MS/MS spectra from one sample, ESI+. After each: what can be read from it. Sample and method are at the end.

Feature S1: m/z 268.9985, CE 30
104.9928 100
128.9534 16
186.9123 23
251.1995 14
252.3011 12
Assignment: Probably not a sample metabolite as such: salt cluster ion, C6H9O6Na4+. A better scan would help confirm this. Elutes at 14.9 min.

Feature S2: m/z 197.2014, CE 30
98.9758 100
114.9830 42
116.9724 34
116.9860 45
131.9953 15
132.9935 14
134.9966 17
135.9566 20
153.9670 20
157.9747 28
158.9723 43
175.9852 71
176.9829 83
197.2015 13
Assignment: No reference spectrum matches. Formula: undetermined. Elutes at 14.9 min.

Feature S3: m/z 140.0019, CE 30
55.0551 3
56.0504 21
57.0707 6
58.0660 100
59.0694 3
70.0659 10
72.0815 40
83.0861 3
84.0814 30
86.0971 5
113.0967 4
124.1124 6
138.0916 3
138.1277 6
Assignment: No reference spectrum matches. Formula: undetermined. The spectrum may be mixed. Elutes at 14.9 min.

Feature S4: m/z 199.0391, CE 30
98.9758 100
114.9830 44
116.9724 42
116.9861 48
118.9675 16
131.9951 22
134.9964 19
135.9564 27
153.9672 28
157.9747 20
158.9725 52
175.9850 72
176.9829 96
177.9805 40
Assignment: Likely inorganic or metal-containing ion. The spectrum may be mixed. Elutes at 14.9 min.

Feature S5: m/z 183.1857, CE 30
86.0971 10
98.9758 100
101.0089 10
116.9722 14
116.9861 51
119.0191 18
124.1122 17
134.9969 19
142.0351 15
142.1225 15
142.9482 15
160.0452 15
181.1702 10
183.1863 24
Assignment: Tentative composition C11H23N2+. This spectrum alone may not be enough to confirm it. Some main peaks are unassigned, so the spectrum may be mixed. The spectrum may be mixed. Elutes at 14.9 min.

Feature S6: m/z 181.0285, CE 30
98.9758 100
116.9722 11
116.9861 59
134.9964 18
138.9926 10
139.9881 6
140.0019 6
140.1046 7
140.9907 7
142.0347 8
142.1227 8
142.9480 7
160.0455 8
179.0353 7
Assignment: Probably not a sample metabolite as such: calcium adduct ion, CaC6H9N2O2+. Elutes at 14.9 min.

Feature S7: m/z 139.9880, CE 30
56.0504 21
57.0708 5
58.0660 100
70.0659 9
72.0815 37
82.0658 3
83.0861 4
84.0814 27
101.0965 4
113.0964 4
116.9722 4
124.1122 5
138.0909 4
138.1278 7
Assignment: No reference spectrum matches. Formula: undetermined. The spectrum may be mixed. Elutes at 14.9 min.

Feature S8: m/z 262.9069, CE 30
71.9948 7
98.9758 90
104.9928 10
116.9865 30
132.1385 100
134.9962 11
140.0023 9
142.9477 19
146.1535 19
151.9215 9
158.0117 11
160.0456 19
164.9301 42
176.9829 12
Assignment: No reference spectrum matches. Formula: undetermined. Neutral losses: H3PO4 to 164.9301. The spectrum may be mixed. Elutes at 14.9 min.

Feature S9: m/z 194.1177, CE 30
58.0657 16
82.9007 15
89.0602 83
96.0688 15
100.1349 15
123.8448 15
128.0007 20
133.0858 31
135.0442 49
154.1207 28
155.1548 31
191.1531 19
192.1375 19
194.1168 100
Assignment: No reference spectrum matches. Formula: undetermined. Neutral losses: C3H9N to 135.0442. Low-mass fragments fit 89.0602 C4H9O2+, 58.0657 C3H8N+. Possible markers: 89.0602 (polyethylene glycol unit). Elutes at 14.9 min.

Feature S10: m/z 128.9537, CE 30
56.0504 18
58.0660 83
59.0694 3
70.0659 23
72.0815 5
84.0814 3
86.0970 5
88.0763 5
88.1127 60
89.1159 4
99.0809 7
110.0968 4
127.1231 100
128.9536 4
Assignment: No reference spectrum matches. Formula: undetermined. Elutes at 15.0 min.

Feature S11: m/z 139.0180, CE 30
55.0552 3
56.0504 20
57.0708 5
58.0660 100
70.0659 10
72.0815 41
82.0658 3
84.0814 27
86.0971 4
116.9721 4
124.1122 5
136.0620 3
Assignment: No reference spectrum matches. Formula: undetermined. The spectrum may be mixed. Elutes at 15.0 min.

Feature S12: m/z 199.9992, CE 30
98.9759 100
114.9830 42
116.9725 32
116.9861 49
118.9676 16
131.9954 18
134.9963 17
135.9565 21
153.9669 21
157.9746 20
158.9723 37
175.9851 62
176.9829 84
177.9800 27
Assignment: Likely inorganic or metal-containing ion. The spectrum may be mixed. Elutes at 15.0 min.

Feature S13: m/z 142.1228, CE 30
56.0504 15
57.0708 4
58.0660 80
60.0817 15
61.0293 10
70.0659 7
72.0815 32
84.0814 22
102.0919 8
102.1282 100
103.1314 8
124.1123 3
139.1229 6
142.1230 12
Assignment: Ion C8H16NO+, likely [M+H]+ of C8H15NO; structure open. The spectrum may be mixed. Elutes at 15.0 min.
Peak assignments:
- 142.1230 = C8H16NO+ (precursor)
- 102.0919 = C5H12NO+ loss of C3H4
- 84.0814 = C5H10N+ loss of C3H6O
- 72.0815 = C4H10N+ loss of C4H6O
- 70.0659 = C4H8N+ loss of C4H8O
- 60.0817 = C3H10N+ loss of C5H6O
- 58.0660 = C3H8N+ loss of C5H8O
- 57.0708 = C4H9+ loss of C4H7NO
- 56.0504 = C3H6N+ loss of C5H10O

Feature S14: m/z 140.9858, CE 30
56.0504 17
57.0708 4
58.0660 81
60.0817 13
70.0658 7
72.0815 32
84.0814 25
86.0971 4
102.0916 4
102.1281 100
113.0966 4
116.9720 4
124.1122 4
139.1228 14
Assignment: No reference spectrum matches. Formula: undetermined. The spectrum may be mixed. Elutes at 15.0 min.

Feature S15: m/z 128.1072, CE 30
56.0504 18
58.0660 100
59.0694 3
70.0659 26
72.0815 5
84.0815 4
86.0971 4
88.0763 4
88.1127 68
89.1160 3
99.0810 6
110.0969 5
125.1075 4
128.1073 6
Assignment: Ion C7H14NO+, likely [M+H]+ of C7H13NO; structure open. The spectrum may be mixed. Elutes at 15.0 min.
Peak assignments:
- 128.1073 = C7H14NO+ (precursor)
- 110.0969 = C7H12N+ loss of H2O
- 99.0810 = C6H11O+ loss of CH3N
- 88.0763 = C4H10NO+ loss of C3H4
- 86.0971 = C5H12N+ loss of C2H2O
- 84.0815 = C5H10N+ loss of C2H4O
- 72.0815 = C4H10N+ loss of C3H4O
- 70.0659 = C4H8N+ loss of C3H6O
- 58.0660 = C3H8N+ loss of C4H6O
- 56.0504 = C3H6N+ loss of C4H8O

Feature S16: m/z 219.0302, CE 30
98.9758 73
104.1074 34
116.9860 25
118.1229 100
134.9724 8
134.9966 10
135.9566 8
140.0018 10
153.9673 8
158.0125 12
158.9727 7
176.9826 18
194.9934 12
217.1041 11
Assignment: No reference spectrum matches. Formula: undetermined. The spectrum may be mixed. Elutes at 15.0 min.

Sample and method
Source: Homo sapiens
Instrument: Thermo Q Exactive Orbitrap
Sample metadata: material: cultured cells; strain: mobilized peripheral blood CD34+ cells; group: mPB-CD34+; chromatography: Reversed phase; ACQUITY UPLC HSS T3 (150 x 2.1mm,1.8um)
Dataset: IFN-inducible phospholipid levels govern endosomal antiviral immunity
